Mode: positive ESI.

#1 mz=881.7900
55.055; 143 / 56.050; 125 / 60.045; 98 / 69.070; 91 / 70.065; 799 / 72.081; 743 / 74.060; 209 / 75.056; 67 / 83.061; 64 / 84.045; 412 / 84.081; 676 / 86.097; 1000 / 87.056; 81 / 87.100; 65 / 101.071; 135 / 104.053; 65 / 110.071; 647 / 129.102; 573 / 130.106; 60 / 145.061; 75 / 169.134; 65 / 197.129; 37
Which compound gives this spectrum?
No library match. No formula scored well. By mass alone: 169.134 C9H17N2O+, 145.061 C5H9N2O3+, 129.102 C6H13N2O+, 110.071 C5H8N3+, 101.071 C4H9N2O+, 87.056 C3H7N2O+, 86.097 C5H12N+, 84.081 C5H10N+, 84.045 C4H6NO+, 83.061 C4H7N2+, 75.056 C2H7N2O+, 74.060 C3H8NO+, 72.081 C4H10N+, 70.065 C4H8N+, 69.070 C5H9+, 60.045 C2H6NO+, 56.050 C3H6N+, 55.055 C4H7+. tR 3.6 min.

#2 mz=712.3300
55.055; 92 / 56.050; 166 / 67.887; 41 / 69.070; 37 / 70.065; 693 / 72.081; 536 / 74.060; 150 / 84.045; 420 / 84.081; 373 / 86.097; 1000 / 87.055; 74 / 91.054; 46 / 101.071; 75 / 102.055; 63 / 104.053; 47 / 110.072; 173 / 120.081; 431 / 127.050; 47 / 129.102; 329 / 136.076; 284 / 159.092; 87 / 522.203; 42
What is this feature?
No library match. No formula scored well. By mass alone: 159.092 C10H11N2+, 136.076 C8H10NO+, 129.102 C6H13N2O+, 120.081 C8H10N+, 110.072 C5H8N3+, 102.055 C4H8NO2+, 101.071 C4H9N2O+, 87.055 C3H7N2O+, 86.097 C5H12N+, 84.081 C5H10N+, 84.045 C4H6NO+, 74.060 C3H8NO+, 72.081 C4H10N+, 70.065 C4H8N+, 56.050 C3H6N+, 55.055 C4H7+. tR 4.8 min.

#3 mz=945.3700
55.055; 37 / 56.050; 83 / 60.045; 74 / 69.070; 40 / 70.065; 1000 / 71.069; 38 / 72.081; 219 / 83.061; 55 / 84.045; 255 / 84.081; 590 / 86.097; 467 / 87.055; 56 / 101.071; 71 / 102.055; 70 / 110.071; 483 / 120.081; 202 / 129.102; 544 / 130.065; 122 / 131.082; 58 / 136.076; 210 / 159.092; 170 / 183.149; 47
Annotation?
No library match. No formula scored well. By mass alone: 159.092 C10H11N2+, 136.076 C8H10NO+, 131.082 C5H11N2O2+, 130.065 C9H8N+, 129.102 C6H13N2O+, 120.081 C8H10N+, 110.071 C5H8N3+, 102.055 C4H8NO2+, 101.071 C4H9N2O+, 87.055 C3H7N2O+, 86.097 C5H12N+, 84.081 C5H10N+, 84.045 C4H6NO+, 83.061 C4H7N2+, 72.081 C4H10N+, 70.065 C4H8N+, 60.045 C2H6NO+, 56.050 C3H6N+. tR 4.6 min.

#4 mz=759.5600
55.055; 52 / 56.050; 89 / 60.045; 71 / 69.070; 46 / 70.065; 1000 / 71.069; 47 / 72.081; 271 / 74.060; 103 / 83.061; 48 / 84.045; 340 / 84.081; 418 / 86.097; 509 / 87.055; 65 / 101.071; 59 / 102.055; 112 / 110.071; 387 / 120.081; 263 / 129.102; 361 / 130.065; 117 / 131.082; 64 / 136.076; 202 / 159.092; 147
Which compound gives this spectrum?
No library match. Ranked ion formulas (unconfirmed): C38H75N6O9+ 0.19. By mass alone: 159.092 C10H11N2+, 136.076 C8H10NO+, 131.082 C5H11N2O2+, 130.065 C9H8N+, 129.102 C6H13N2O+, 120.081 C8H10N+, 110.071 C5H8N3+, 102.055 C4H8NO2+, 101.071 C4H9N2O+, 87.055 C3H7N2O+, 86.097 C5H12N+, 84.081 C5H10N+, 84.045 C4H6NO+, 74.060 C3H8NO+, 72.081 C4H10N+, 70.065 C4H8N+, 60.045 C2H6NO+, 56.050 C3H6N+, 55.055 C4H7+. tR 4.5 min.

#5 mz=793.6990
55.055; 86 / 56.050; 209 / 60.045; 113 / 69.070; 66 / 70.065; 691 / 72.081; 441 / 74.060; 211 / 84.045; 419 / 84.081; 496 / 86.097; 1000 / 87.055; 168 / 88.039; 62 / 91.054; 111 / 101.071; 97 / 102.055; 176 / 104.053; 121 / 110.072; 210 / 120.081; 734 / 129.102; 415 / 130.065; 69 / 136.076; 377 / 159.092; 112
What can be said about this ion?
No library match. No formula scored well. By mass alone: 159.092 C10H11N2+, 136.076 C8H10NO+, 130.065 C9H8N+, 129.102 C6H13N2O+, 120.081 C8H10N+, 110.072 C5H8N3+, 102.055 C4H8NO2+, 101.071 C4H9N2O+, 91.054 C7H7+, 88.039 C3H6NO2+, 87.055 C3H7N2O+, 86.097 C5H12N+, 84.081 C5H10N+, 84.045 C4H6NO+, 74.060 C3H8NO+, 72.081 C4H10N+, 70.065 C4H8N+, 69.070 C5H9+, 60.045 C2H6NO+, 56.050 C3H6N+, 55.055 C4H7+. tR 5.1 min.

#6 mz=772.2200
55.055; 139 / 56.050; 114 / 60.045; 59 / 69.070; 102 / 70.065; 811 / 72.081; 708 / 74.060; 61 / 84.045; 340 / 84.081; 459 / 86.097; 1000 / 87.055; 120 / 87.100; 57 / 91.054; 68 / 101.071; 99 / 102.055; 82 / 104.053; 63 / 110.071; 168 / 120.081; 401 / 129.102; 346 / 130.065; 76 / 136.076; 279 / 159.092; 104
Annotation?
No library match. No formula scored well. By mass alone: 159.092 C10H11N2+, 136.076 C8H10NO+, 130.065 C9H8N+, 129.102 C6H13N2O+, 120.081 C8H10N+, 110.071 C5H8N3+, 102.055 C4H8NO2+, 101.071 C4H9N2O+, 91.054 C7H7+, 87.055 C3H7N2O+, 86.097 C5H12N+, 84.081 C5H10N+, 84.045 C4H6NO+, 74.060 C3H8NO+, 72.081 C4H10N+, 70.065 C4H8N+, 69.070 C5H9+, 60.045 C2H6NO+, 56.050 C3H6N+, 55.055 C4H7+. tR 4.7 min.

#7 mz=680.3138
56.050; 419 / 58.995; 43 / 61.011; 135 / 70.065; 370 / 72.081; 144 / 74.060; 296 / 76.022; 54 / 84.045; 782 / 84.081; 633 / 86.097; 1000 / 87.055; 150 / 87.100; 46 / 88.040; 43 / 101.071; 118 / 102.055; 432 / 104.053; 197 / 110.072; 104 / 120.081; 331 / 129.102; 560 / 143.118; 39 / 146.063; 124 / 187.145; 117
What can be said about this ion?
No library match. No formula scored well. By mass alone: 129.102 C6H13N2O+, 120.081 C8H10N+, 110.072 C5H8N3+, 102.055 C4H8NO2+, 101.071 C4H9N2O+, 87.055 C3H7N2O+, 86.097 C5H12N+, 84.081 C5H10N+, 84.045 C4H6NO+, 74.060 C3H8NO+, 72.081 C4H10N+, 70.065 C4H8N+, 56.050 C3H6N+. tR 4.3 min.

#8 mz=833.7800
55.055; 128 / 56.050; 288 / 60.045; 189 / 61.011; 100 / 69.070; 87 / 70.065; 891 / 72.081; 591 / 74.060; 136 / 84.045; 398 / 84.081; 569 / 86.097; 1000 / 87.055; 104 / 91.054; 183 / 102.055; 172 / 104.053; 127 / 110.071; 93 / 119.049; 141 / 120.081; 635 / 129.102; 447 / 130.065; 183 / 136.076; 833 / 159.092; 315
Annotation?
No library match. No formula scored well. By mass alone: 159.092 C10H11N2+, 136.076 C8H10NO+, 130.065 C9H8N+, 129.102 C6H13N2O+, 120.081 C8H10N+, 110.071 C5H8N3+, 102.055 C4H8NO2+, 91.054 C7H7+, 87.055 C3H7N2O+, 86.097 C5H12N+, 84.081 C5H10N+, 84.045 C4H6NO+, 74.060 C3H8NO+, 72.081 C4H10N+, 70.065 C4H8N+, 69.070 C5H9+, 60.045 C2H6NO+, 56.050 C3H6N+, 55.055 C4H7+. tR 4.7 min.

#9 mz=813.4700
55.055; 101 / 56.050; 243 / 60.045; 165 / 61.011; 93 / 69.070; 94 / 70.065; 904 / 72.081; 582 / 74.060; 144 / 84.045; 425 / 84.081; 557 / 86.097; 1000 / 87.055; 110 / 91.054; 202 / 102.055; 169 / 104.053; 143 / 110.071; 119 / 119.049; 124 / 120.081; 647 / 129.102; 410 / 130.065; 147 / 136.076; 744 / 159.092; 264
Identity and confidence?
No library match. No formula scored well. By mass alone: 159.092 C10H11N2+, 136.076 C8H10NO+, 130.065 C9H8N+, 129.102 C6H13N2O+, 120.081 C8H10N+, 110.071 C5H8N3+, 102.055 C4H8NO2+, 91.054 C7H7+, 87.055 C3H7N2O+, 86.097 C5H12N+, 84.081 C5H10N+, 84.045 C4H6NO+, 74.060 C3H8NO+, 72.081 C4H10N+, 70.065 C4H8N+, 69.070 C5H9+, 60.045 C2H6NO+, 56.050 C3H6N+, 55.055 C4H7+. tR 4.7 min.

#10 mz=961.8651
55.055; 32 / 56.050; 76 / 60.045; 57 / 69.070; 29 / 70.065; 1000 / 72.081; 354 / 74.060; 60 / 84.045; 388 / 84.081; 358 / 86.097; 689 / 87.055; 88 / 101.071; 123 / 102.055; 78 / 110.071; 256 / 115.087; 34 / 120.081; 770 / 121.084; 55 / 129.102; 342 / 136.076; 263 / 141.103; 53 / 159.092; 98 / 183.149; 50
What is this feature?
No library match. No formula scored well. By mass alone: 159.092 C10H11N2+, 141.103 C7H13N2O+, 136.076 C8H10NO+, 129.102 C6H13N2O+, 120.081 C8H10N+, 110.071 C5H8N3+, 102.055 C4H8NO2+, 101.071 C4H9N2O+, 87.055 C3H7N2O+, 86.097 C5H12N+, 84.081 C5H10N+, 84.045 C4H6NO+, 74.060 C3H8NO+, 72.081 C4H10N+, 70.065 C4H8N+, 60.045 C2H6NO+, 56.050 C3H6N+. tR 5.2 min.

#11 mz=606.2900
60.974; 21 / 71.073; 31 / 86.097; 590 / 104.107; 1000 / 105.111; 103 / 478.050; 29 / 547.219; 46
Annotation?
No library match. Ranked ion formulas (unconfirmed): C31H44NO11+ 0.27. By mass alone: 104.107 C5H14NO+, 86.097 C5H12N+. tR 6.0 min.

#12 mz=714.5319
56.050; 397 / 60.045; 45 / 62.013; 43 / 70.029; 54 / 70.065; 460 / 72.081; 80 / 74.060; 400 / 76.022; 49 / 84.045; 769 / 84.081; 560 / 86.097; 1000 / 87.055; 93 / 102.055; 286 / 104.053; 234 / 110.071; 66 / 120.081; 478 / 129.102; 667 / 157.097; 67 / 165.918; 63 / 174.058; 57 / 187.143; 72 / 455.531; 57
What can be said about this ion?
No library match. No formula scored well. By mass alone: 157.097 C7H13N2O2+, 129.102 C6H13N2O+, 120.081 C8H10N+, 110.071 C5H8N3+, 102.055 C4H8NO2+, 87.055 C3H7N2O+, 86.097 C5H12N+, 84.081 C5H10N+, 84.045 C4H6NO+, 74.060 C3H8NO+, 72.081 C4H10N+, 70.065 C4H8N+, 70.029 C3H4NO+, 56.050 C3H6N+. tR 12.0 min.

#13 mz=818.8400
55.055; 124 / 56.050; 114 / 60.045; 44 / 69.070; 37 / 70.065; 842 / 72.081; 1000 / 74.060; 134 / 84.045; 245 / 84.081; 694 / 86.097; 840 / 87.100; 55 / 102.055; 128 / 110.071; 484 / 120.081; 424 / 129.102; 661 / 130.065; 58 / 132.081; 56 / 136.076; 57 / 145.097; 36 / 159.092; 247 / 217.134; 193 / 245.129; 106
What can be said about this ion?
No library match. No formula scored well. By mass alone: 159.092 C10H11N2+, 136.076 C8H10NO+, 132.081 C9H10N+, 130.065 C9H8N+, 129.102 C6H13N2O+, 120.081 C8H10N+, 110.071 C5H8N3+, 102.055 C4H8NO2+, 86.097 C5H12N+, 84.081 C5H10N+, 84.045 C4H6NO+, 74.060 C3H8NO+, 72.081 C4H10N+, 70.065 C4H8N+, 56.050 C3H6N+, 55.055 C4H7+. tR 4.4 min.

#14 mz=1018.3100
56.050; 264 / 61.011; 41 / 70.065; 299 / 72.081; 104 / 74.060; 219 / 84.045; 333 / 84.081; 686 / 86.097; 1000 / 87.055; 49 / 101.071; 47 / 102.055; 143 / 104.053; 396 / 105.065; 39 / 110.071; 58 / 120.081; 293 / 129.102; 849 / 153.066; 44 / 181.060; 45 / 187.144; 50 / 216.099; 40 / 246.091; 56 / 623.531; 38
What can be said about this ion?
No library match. No formula scored well. By mass alone: 129.102 C6H13N2O+, 120.081 C8H10N+, 110.071 C5H8N3+, 102.055 C4H8NO2+, 86.097 C5H12N+, 84.081 C5H10N+, 84.045 C4H6NO+, 74.060 C3H8NO+, 72.081 C4H10N+, 70.065 C4H8N+, 56.050 C3H6N+. tR 4.0 min.

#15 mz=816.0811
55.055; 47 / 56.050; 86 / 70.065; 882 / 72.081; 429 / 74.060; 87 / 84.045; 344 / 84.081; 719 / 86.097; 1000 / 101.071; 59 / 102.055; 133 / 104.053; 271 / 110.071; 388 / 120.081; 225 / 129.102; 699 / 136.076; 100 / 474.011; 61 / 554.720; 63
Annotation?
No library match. No formula scored well. By mass alone: 136.076 C8H10NO+, 129.102 C6H13N2O+, 120.081 C8H10N+, 110.071 C5H8N3+, 102.055 C4H8NO2+, 101.071 C4H9N2O+, 86.097 C5H12N+, 84.081 C5H10N+, 84.045 C4H6NO+, 74.060 C3H8NO+, 72.081 C4H10N+, 70.065 C4H8N+, 56.050 C3H6N+. tR 3.9 min.

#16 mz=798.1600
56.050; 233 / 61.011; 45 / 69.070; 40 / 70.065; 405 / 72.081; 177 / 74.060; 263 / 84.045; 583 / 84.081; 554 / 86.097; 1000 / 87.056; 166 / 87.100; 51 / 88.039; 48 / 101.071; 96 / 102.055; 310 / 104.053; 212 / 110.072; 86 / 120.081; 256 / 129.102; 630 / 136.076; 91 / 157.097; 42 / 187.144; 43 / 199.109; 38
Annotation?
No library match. No formula scored well. By mass alone: 136.076 C8H10NO+, 129.102 C6H13N2O+, 120.081 C8H10N+, 102.055 C4H8NO2+, 101.071 C4H9N2O+, 87.056 C3H7N2O+, 86.097 C5H12N+, 84.081 C5H10N+, 84.045 C4H6NO+, 74.060 C3H8NO+, 72.081 C4H10N+, 70.065 C4H8N+, 56.050 C3H6N+. tR 4.1 min.

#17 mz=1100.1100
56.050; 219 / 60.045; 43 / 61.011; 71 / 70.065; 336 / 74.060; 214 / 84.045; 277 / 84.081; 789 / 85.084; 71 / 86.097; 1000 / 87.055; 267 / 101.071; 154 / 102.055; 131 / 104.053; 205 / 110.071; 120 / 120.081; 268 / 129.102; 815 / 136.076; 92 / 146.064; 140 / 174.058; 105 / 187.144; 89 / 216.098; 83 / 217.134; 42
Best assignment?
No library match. No formula scored well. By mass alone: 136.076 C8H10NO+, 129.102 C6H13N2O+, 120.081 C8H10N+, 110.071 C5H8N3+, 102.055 C4H8NO2+, 101.071 C4H9N2O+, 87.055 C3H7N2O+, 86.097 C5H12N+, 84.081 C5H10N+, 84.045 C4H6NO+, 74.060 C3H8NO+, 70.065 C4H8N+, 56.050 C3H6N+. tR 4.4 min.

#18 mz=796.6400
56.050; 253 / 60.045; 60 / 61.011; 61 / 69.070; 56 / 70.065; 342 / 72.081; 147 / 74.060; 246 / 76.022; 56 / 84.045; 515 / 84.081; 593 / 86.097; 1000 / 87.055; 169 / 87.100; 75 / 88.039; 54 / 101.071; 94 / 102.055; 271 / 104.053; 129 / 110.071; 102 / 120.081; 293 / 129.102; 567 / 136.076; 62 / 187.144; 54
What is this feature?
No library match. No formula scored well. By mass alone: 136.076 C8H10NO+, 129.102 C6H13N2O+, 120.081 C8H10N+, 110.071 C5H8N3+, 102.055 C4H8NO2+, 101.071 C4H9N2O+, 88.039 C3H6NO2+, 87.055 C3H7N2O+, 86.097 C5H12N+, 84.081 C5H10N+, 84.045 C4H6NO+, 74.060 C3H8NO+, 72.081 C4H10N+, 70.065 C4H8N+, 69.070 C5H9+, 60.045 C2H6NO+, 56.050 C3H6N+. tR 4.0 min.

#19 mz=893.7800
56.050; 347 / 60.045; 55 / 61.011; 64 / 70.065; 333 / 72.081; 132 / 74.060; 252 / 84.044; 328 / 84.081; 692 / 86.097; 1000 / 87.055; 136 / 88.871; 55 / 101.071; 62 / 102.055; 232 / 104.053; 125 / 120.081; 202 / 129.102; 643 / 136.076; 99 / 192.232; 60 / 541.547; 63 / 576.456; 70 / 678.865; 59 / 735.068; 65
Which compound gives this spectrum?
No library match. No formula scored well. By mass alone: 136.076 C8H10NO+, 129.102 C6H13N2O+, 120.081 C8H10N+, 102.055 C4H8NO2+, 101.071 C4H9N2O+, 87.055 C3H7N2O+, 86.097 C5H12N+, 84.081 C5H10N+, 84.044 C4H6NO+, 74.060 C3H8NO+, 72.081 C4H10N+, 70.065 C4H8N+, 60.045 C2H6NO+, 56.050 C3H6N+. tR 6.3 min.

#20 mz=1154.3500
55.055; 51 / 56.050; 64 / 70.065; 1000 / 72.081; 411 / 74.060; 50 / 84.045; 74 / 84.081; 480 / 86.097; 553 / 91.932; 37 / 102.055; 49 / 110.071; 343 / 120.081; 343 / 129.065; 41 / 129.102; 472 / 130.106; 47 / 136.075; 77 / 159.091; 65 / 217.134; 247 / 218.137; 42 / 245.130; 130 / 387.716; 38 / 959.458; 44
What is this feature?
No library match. No formula scored well. By mass alone: 159.091 C10H11N2+, 129.102 C6H13N2O+, 120.081 C8H10N+, 110.071 C5H8N3+, 86.097 C5H12N+, 84.081 C5H10N+, 84.045 C4H6NO+, 74.060 C3H8NO+, 72.081 C4H10N+, 70.065 C4H8N+, 56.050 C3H6N+, 55.055 C4H7+. tR 4.4 min.

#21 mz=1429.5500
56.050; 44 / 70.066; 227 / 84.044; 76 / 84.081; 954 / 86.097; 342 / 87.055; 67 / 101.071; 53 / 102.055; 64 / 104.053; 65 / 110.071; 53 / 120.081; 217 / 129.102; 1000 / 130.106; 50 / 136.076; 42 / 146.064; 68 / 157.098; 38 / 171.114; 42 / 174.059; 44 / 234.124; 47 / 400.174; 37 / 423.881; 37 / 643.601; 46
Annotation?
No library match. No formula scored well. By mass alone: 129.102 C6H13N2O+, 120.081 C8H10N+, 110.071 C5H8N3+, 102.055 C4H8NO2+, 101.071 C4H9N2O+, 87.055 C3H7N2O+, 86.097 C5H12N+, 84.081 C5H10N+, 84.044 C4H6NO+, 70.066 C4H8N+. tR 4.3 min.

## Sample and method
Source: Mus musculus
Acquired on: Q Exactive
This injection: method: reverse phase C18, positive ESI, Q Exactive; extract: methanol-water (1:1); material: pancreas
Dataset: ABX 3D Mouse Plates 1-16
Tags: 3DMouse
